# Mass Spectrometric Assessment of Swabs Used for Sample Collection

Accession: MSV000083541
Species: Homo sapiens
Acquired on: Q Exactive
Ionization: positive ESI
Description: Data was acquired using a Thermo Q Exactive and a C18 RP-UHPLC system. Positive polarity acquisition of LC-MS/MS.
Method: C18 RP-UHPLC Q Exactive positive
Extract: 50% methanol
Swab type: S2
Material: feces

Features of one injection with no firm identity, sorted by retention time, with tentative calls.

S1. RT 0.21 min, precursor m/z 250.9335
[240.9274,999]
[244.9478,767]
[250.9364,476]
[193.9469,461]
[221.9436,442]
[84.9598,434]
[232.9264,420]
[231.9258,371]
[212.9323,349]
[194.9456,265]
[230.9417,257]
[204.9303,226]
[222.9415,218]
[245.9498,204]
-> Likely inorganic or metal-containing ion. (p = 0.80)

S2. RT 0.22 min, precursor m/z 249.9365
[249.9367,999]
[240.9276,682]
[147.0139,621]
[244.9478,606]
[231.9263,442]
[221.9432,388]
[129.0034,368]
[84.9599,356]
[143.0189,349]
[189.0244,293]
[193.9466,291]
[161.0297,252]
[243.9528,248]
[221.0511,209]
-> Mass differences fit H2O to 231.9263, CO to 221.9432.

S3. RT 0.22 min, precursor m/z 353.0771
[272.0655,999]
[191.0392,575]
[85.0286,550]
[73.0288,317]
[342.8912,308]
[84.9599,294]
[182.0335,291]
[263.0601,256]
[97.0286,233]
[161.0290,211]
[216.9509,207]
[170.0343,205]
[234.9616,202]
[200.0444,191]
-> Fragments with one fitting formula: 97.0286 C5H5O2+, 85.0286 C4H5O2+, 73.0288 C3H5O2+.

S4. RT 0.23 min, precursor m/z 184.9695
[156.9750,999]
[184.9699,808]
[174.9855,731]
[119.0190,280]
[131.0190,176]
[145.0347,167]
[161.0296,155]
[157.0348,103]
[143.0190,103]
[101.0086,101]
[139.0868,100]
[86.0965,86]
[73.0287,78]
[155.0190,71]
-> Mass differences fit CO to 156.9750.

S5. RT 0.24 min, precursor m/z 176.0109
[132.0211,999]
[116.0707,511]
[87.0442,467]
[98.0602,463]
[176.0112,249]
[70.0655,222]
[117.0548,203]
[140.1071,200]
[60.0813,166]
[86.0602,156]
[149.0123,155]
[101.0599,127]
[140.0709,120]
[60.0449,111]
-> Mass differences fit CO2 to 132.0211. Fragments with one fitting formula: 87.0442 C4H7O2+, 60.0449 C2H6NO+.

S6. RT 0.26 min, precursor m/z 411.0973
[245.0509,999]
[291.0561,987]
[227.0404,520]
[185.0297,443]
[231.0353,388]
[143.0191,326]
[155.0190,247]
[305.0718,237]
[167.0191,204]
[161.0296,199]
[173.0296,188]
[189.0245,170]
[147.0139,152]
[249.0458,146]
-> Mass differences fit C6H10O5 to 249.0458, C6H12O6 to 231.0353. Tentative formulas, best first: C16H19N4O7S+ (100% of fragment height).

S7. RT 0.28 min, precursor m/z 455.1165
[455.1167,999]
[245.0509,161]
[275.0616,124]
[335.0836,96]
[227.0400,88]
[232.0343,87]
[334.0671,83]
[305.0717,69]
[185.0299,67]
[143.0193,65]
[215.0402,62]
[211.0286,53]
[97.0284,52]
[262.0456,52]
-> Fragments with one fitting formula: 97.0284 C5H5O2+.

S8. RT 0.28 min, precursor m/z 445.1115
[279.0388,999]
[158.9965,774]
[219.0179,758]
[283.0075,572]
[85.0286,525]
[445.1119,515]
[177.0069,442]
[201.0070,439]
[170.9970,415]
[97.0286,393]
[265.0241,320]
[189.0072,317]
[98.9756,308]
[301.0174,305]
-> Fragments with one fitting formula: 97.0286 C5H5O2+, 85.0286 C4H5O2+.

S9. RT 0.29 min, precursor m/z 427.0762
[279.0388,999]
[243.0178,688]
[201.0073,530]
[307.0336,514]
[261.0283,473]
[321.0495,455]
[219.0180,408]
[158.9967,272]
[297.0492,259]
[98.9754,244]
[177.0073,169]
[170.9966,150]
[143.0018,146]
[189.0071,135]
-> Tentative formulas, best first: C11H25O13P2+ (93% of fragment height).

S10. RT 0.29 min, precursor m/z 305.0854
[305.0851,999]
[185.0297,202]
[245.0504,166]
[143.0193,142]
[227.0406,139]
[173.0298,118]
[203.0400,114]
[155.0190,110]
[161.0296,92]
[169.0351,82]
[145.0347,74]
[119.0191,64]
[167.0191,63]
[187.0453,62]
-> Unknown.

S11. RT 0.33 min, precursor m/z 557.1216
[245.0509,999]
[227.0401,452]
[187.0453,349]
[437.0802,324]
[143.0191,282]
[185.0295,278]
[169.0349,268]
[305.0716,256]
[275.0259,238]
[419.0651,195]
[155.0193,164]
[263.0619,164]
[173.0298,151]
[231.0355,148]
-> Tentative formulas, best first: C18H29N4O12S2+ (100% of fragment height).

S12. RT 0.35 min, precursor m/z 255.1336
[255.1339,999] "C12H19N2O4+ precursor"
[126.0550,262] "C6H8NO2+ (loss of C6H11NO2)"
[85.0285,153] "C4H5O2+ (loss of C8H14N2O2)"
[174.9916,146]
[172.9525,142]
[151.0866,128] "C8H11N2O+ (loss of C4H8O3)"
[141.0659,112] "C6H9N2O2+ (loss of C6H10O2)"
[193.0021,105]
[87.0442,55] "C4H7O2+ (loss of C8H12N2O2)"
[225.0376,50]
[190.9629,48]
[183.0511,47]
[197.0922,47] "C9H13N2O3+ (loss of C3H6O)"
[229.0563,44]
-> Likely formula C12H18N2O4 ([M+H]+, ion C12H19N2O4+). A better scan would help confirm this. (p = 0.73)

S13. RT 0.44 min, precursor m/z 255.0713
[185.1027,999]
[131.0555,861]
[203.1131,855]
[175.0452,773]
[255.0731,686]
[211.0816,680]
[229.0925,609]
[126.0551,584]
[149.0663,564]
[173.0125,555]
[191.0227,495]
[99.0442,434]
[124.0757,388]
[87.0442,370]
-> Mass differences fit CO2 to 211.0816. Fragments with one fitting formula: 126.0551 C6H8NO2+, 87.0442 C4H7O2+.

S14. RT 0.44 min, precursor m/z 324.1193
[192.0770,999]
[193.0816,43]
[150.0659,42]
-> Mass differences fit C5H8O4 to 192.0770. Tentative formulas, best first: C14H18N3O6+ (90% of fragment height). If right, neutral C14H17N3O6, [M+H]+. Under C14H18N3O6+: assigned ions: 192.0770 C9H10N3O2+, 150.0659 C7H8N3O+.

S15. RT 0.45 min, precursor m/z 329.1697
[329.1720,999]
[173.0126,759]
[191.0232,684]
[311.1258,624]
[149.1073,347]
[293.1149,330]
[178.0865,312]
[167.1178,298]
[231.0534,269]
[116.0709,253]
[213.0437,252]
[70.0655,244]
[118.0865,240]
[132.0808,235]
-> Mass differences fit C6H10O5 to 167.1178, C6H12O6 to 149.1073. Fragments with one fitting formula: 149.1073 C9H13N2+, 132.0808 C9H10N+, 118.0865 C5H12NO2+, 116.0709 C5H10NO2+, 70.0655 C4H8N+.
